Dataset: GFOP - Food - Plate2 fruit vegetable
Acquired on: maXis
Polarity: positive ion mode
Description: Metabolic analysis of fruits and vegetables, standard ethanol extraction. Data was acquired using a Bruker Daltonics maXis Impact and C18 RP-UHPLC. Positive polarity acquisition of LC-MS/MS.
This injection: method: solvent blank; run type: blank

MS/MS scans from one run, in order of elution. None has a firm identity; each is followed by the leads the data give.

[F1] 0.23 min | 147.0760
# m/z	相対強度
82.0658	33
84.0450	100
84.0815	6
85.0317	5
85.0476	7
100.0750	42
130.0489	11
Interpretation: [M+H]+ of C5H10N2O3, probably Glutamine, NC(=O)CCC(N)C(=O)O. Class: Carboxylic acids and derivatives. (p = 0.88).
Structure candidates for C5H10N2O3 [M+H]+, most likely first: Glutamine, NC(=O)CCC(N)C(=O)O, p=88%; other, p=12%
Peak formulas, by exact mass: 84.0450 = C4H6NO+

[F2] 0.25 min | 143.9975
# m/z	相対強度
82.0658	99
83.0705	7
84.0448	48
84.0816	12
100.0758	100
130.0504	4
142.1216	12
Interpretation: Formula: undetermined. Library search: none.

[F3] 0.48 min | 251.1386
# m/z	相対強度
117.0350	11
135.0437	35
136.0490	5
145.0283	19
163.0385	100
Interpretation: [M+H]+ of C13H18N2O3, probably Caffeoyl putrescin, NCCCCNC(=O)C=Cc1ccc(O)c(O)c1. Class: Cinnamic acids and derivatives. (p = 0.88).
Structure candidates for C13H18N2O3 [M+H]+, most likely first: Caffeoyl putrescin, NCCCCNC(=O)C=Cc1ccc(O)c(O)c1, p=88%; other, p=12%
Peak formulas, by exact mass: 163.0385 = C9H7O3+ caffeoyl acylium; 135.0437 = C8H7O2+

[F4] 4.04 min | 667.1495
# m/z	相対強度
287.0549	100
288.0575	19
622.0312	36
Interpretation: Tentatively Luteolin 7-O-(2-apiosyl-6-malonyl)-glucoside, O=C(O)CC(=O)OCC1OC(Oc2cc(O)c3c(=O)cc(-c4ccc(O)c(O)c4)oc3c2)C(OC2OCC(O)(CO)C2O)C(O)C1O or a related isomer (C29H30O18, [M+H]+). (p = 0.51).
Structure candidates, most likely first: Luteolin 7-O-(2-apiosyl-6-malonyl)-glucoside, O=C(O)CC(=O)OCC1OC(Oc2cc(O)c3c(=O)cc(-c4ccc(O)c(O)c4)oc3c2)C(OC2OCC(O)(CO)C2O)C(O)C1O as [M+H]+, p=32%; Cyanidin 3-(6''-malonylsambubioside), O=C(O)CC(=O)OCC1OC(Oc2cc3c(O)cc(O)cc3[o+]c2-c2ccc(O)c(O)c2)C(OC2OCC(O)C(O)C2O)C(O)C1O as [M]+, p=8%; other, p=60%
Peak formulas, by exact mass: 287.0549 = C15H11O6+

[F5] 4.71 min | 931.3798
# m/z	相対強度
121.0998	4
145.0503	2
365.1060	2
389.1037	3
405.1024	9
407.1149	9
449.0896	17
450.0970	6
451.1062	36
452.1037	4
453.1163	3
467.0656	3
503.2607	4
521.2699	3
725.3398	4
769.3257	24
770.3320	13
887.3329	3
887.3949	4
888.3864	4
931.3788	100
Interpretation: Tentative composition C41H64NaO22+. (p = 0.69).
Peak formulas, by exact mass: 931.3788 = C41H64NaO22+ precursor; 769.3257 = C35H54NaO17+; 521.2699 = C26H42NaO9+; 145.0503 = C6H9O4+

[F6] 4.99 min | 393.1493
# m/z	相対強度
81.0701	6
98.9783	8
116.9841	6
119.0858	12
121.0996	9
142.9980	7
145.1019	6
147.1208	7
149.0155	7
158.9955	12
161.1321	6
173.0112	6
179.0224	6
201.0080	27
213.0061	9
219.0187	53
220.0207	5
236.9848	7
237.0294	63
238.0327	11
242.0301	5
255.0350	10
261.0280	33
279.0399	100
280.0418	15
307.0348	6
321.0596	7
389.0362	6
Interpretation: By mass alone: 161.1321 C12H17+, 145.1019 C11H13+, 142.9980 C5H3O5+, 119.0858 C9H11+, 81.0701 C6H9+. Formula: undetermined. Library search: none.

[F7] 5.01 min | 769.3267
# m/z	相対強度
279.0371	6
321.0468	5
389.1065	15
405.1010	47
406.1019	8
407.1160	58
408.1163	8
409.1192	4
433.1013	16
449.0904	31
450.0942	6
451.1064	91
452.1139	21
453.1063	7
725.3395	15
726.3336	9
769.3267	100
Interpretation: Likely formula C35H54O17 ([M+Na]+, ion C35H54NaO17+). (p = 0.83).
Peak formulas, by exact mass: 769.3267 = C35H54NaO17+ precursor; 725.3395 = C34H54NaO15+; 453.1063 = C13H25O17+; 407.1160 = C14H24NaO12+; 321.0468 = C11H13O11+

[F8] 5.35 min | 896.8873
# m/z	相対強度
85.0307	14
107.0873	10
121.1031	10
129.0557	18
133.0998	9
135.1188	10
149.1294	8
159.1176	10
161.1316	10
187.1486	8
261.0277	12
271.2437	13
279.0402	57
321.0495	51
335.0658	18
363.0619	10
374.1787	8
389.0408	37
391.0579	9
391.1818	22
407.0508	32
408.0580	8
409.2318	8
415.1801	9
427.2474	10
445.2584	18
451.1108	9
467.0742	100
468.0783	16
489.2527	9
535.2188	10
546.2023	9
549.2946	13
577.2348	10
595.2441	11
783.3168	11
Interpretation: By mass alone: 159.1176 C12H15+, 129.0557 C6H9O3+. Formula: undetermined. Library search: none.

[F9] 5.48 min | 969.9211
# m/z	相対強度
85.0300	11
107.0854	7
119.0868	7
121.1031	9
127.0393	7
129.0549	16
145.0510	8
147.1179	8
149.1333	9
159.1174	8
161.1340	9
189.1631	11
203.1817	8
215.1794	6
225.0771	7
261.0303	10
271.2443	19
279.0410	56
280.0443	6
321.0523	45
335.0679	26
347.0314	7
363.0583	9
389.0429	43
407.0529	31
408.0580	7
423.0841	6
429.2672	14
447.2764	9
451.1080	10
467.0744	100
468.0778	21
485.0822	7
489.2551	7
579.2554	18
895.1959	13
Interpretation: By mass alone: 159.1174 C12H15+, 149.1333 C11H17+, 129.0549 C6H9O3+, 127.0393 C6H7O3+, 107.0854 C8H11+. Formula: undetermined. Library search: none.

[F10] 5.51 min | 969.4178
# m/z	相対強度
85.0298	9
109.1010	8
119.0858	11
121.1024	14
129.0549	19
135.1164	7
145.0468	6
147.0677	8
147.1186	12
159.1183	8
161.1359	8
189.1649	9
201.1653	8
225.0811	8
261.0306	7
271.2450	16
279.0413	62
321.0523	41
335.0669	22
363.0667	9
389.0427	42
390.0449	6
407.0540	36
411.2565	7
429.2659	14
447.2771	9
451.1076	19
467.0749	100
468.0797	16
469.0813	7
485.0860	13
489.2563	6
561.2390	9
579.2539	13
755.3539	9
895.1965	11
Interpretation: By mass alone: 135.1164 C10H15+, 129.0549 C6H9O3+, 119.0858 C9H11+, 109.1010 C8H13+. Formula: undetermined. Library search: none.

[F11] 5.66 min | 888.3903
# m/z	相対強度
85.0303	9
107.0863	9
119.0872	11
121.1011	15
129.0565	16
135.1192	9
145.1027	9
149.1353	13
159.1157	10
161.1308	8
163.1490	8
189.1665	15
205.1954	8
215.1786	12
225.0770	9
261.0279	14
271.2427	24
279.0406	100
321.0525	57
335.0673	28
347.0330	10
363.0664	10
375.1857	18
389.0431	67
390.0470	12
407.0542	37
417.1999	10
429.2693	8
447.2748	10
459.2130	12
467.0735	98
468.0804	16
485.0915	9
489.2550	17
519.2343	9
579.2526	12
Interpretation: By mass alone: 163.1490 C12H19+, 121.1011 C9H13+, 107.0863 C8H11+. Formula: undetermined. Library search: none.

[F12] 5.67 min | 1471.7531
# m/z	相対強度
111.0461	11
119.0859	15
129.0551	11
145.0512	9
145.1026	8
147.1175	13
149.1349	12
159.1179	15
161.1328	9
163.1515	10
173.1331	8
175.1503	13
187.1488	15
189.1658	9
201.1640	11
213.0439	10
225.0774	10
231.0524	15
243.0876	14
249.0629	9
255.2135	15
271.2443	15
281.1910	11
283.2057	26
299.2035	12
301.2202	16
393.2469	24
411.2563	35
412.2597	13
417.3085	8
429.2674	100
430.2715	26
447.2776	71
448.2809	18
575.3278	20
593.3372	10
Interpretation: By mass alone: 173.1331 C13H17+, 161.1328 C12H17+, 159.1179 C12H15+, 147.1175 C11H15+, 129.0551 C6H9O3+, 119.0859 C9H11+. Formula: undetermined. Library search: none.

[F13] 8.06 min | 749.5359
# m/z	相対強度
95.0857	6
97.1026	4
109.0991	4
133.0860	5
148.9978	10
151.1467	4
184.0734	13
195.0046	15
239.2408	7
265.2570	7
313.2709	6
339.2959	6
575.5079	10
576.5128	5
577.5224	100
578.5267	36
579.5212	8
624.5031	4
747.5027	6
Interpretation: By mass alone: 95.0857 C7H11+. Formula: undetermined. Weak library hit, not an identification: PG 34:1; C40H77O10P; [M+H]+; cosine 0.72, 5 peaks.

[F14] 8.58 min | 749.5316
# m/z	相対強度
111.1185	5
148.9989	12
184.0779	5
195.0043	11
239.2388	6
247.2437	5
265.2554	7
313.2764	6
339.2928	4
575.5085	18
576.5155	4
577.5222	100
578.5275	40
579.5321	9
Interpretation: Tentative composition C40H78O10P+. This scan alone may not settle the call. (p = 0.69).
Peak formulas, by exact mass: 577.5222 = C37H69O4+; 195.0043 = C5H8O6P+; 148.9989 = C4H6O4P+

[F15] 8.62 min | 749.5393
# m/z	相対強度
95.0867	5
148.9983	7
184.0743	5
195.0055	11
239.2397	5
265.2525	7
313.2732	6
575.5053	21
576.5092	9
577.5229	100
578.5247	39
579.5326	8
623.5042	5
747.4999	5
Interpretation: Composition C40H78O10P+; not identified further.

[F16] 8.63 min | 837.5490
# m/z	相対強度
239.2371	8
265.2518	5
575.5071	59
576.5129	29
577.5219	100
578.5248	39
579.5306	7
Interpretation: Tentative composition C43H82O13P+. (p = 0.54).
Peak formulas, by exact mass: 577.5219 = C37H69O4+; 575.5071 = C37H67O4+; 265.2518 = C18H33O+; 239.2371 = C16H31O+
